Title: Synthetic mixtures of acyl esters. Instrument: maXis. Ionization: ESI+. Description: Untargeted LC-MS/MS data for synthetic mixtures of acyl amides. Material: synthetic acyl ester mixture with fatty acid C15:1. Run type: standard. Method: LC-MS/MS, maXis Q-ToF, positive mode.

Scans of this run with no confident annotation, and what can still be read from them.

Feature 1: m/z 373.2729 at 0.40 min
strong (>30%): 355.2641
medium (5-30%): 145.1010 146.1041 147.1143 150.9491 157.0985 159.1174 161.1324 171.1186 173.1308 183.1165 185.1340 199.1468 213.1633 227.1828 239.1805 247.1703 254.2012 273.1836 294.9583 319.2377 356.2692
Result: Tentative composition C24H37O3+.

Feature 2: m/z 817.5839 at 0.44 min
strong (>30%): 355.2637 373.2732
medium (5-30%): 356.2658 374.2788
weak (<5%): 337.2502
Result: The ion is C48H81O10+.

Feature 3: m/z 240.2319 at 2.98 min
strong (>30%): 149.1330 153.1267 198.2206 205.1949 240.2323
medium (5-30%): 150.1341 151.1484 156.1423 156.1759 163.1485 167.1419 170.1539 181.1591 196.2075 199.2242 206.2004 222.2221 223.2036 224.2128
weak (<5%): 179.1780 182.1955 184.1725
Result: Tentative composition C15H30NO+.
Assigned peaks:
151.1484: C11H19+ (C4H11NO lost)
153.1267: C10H17O+ (C5H13N lost)
167.1419: C11H19O+ (C4H11N lost)
170.1539: C10H20NO+ (C5H10 lost)
179.1780: C13H23+ (C2H7NO lost)
198.2206: C13H28N+ (C2H2O lost)
205.1949: C15H25+ (H2O + NH3 lost)
240.2323: C15H30NO+ (precursor)

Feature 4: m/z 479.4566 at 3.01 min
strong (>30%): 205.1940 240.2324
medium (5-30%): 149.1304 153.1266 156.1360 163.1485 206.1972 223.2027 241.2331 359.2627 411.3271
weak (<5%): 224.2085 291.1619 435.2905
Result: Tentative composition C30H59N2O2+.

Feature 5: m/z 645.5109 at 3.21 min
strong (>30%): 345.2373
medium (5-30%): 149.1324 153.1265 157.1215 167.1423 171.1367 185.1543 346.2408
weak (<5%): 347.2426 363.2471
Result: Low-mass fragments fit 167.1423 C11H19O+, 157.1215 C9H17O2+, 153.1265 C10H17O+, 149.1324 C11H17+.

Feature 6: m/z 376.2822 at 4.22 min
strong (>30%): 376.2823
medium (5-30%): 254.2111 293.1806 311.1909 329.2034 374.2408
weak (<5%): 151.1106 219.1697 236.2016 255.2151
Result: The ion is C21H39NNaO3+. Another ion of the same compound would help confirm this.

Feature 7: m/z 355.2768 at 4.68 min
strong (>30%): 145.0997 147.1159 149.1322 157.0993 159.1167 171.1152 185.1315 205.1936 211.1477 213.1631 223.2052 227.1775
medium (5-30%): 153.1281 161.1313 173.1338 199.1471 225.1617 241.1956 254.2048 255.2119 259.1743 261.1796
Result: Low-mass fragments fit 149.1322 C11H17+, 147.1159 C11H15+.

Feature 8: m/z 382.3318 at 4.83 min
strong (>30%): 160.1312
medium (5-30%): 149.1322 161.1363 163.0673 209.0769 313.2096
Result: The ion is C23H44NO3+. Much of the strong signal is not assigned to this ion.

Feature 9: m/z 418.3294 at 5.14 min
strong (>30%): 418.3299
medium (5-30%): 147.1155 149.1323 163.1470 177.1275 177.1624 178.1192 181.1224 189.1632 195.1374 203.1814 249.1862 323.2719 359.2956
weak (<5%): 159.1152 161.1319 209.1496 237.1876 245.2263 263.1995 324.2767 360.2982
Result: Tentative composition C24H45NNaO3+. Another ion of the same compound would help confirm this.
Assigned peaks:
147.1155: C11H15+
149.1323: C11H17+
159.1152: C12H15+
161.1319: C12H17+
163.1470: C12H19+
177.1275: C12H17O+
177.1624: C13H21+
178.1192: C9H17NNaO+
181.1224: C11H17O2+
189.1632: C14H21+
195.1374: C12H19O2+
209.1496: C11H22NaO2+
245.2263: C18H29+
263.1995: C17H27O2+
323.2719: C24H35+ (H10NNaO3 lost)
418.3299: C24H45NNaO3+ (precursor)

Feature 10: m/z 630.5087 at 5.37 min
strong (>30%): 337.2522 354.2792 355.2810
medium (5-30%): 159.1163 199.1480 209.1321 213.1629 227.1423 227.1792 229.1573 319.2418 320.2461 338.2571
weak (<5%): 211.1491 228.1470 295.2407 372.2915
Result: Tentative composition C39H68NO5+.

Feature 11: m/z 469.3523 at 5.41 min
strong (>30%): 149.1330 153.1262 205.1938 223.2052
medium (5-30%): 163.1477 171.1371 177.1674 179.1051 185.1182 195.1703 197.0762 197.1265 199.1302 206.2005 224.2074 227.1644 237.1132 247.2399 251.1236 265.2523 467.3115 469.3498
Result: Ion C27H49O6+, likely [M+H]+ of C27H48O6; structure open.
Assigned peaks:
153.1262: C10H17O+
163.1477: C12H19+
171.1371: C10H19O2+
179.1051: C11H15O2+
205.1938: C15H25+
223.2052: C15H27O+
265.2523: C18H33O+
469.3498: C27H49O6+ (precursor)

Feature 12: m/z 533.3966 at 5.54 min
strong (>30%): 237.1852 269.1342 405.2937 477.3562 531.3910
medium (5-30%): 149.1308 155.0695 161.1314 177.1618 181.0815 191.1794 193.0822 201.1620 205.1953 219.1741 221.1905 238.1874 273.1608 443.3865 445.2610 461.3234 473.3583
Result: Low-mass fragments fit 161.1314 C12H17+, 155.0695 C8H11O3+.

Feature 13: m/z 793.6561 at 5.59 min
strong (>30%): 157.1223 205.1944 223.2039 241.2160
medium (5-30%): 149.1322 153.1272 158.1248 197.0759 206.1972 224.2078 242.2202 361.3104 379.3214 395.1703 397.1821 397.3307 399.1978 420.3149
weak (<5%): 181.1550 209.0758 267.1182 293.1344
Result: Tentative composition C48H89O8+.
Assigned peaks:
149.1322: C11H17+
153.1272: C10H17O+
157.1223: C9H17O2+
205.1944: C15H25+
223.2039: C15H27O+
241.2160: C15H29O2+
397.3307: C24H45O4+

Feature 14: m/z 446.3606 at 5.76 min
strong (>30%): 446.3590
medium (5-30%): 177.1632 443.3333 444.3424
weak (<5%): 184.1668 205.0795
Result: Tentative composition C26H49NNaO3+. Another ion of the same compound would help confirm this.

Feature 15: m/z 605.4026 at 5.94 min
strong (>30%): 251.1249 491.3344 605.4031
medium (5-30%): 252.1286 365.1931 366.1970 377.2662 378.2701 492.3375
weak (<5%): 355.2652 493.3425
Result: Ion C33H58NaO8+, likely [M+Na]+ of C33H58O8; structure open.
Assigned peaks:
251.1249: C12H20NaO4+
365.1931: C18H30NaO6+
377.2662: C23H37O4+
491.3344: C29H47O6+
605.4031: C33H58NaO8+ (precursor)

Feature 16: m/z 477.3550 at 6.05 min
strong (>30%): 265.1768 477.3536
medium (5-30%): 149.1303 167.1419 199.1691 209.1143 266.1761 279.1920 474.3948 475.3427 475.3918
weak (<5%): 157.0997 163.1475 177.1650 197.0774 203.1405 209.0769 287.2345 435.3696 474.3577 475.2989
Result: Low-mass fragments fit 167.1419 C11H19O+.

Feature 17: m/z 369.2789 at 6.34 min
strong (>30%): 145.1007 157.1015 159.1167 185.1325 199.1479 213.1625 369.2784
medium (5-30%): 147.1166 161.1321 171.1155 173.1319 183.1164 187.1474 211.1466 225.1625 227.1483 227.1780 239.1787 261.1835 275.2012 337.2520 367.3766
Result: Ion C25H37O2+, likely [M+H-2H2O]+ of C25H40O4; structure open. Likely class: Steroids and steroid derivatives.
Assigned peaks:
145.1007: C11H13+
147.1166: C11H15+
157.1015: C12H13+
159.1167: C12H15+
161.1321: C12H17+
171.1155: C13H15+
173.1319: C13H17+
183.1164: C14H15+
185.1325: C14H17+
187.1474: C14H19+
199.1479: C15H19+
211.1466: C16H19+
213.1625: C16H21+
225.1625: C17H21+
227.1780: C17H23+
239.1787: C18H23+
261.1835: C17H25O2+
337.2520: C24H33O+ (CH4O lost)
369.2784: C25H37O2+ (precursor)

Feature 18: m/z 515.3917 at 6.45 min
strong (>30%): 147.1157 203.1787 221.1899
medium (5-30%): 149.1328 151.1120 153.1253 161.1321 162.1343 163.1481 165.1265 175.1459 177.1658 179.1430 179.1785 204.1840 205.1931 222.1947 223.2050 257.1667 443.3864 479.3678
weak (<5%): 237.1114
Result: Low-mass fragments fit 165.1265 C11H17O+, 161.1321 C12H17+.

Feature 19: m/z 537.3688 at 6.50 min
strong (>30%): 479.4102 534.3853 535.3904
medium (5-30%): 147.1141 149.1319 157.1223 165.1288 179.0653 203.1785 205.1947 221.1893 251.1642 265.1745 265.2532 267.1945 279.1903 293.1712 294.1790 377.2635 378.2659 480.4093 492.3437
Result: Low-mass fragments fit 149.1319 C11H17+.

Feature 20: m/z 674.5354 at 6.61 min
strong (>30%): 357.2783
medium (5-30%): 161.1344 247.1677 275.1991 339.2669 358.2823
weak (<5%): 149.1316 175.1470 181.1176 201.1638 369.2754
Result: Tentative composition C41H72NO6+.
Assigned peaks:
149.1316: C11H17+
175.1470: C13H19+
201.1638: C15H21+
247.1677: C16H23O2+
275.1991: C18H27O2+
339.2669: C24H35O+
357.2783: C24H37O2+

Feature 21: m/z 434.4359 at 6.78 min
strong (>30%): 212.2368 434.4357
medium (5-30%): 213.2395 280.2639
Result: Ion C29H56NO+, likely [M+H]+ of C29H55NO; structure open.
Assigned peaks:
212.2368: C14H30N+
434.4357: C29H56NO+ (precursor)
Ranked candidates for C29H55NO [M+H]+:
CCCCC=CCCCCCCCCNC(=O)CCCCCCCCC=CCCCC (in silico) (12%)
not listed (88%)

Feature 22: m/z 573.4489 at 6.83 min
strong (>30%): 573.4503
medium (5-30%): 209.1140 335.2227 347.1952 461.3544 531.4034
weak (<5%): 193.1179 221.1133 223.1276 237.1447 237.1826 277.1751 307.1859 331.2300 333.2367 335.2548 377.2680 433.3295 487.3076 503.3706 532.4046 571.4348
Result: Tentative composition C36H61O5+. This scan alone may not settle the call.
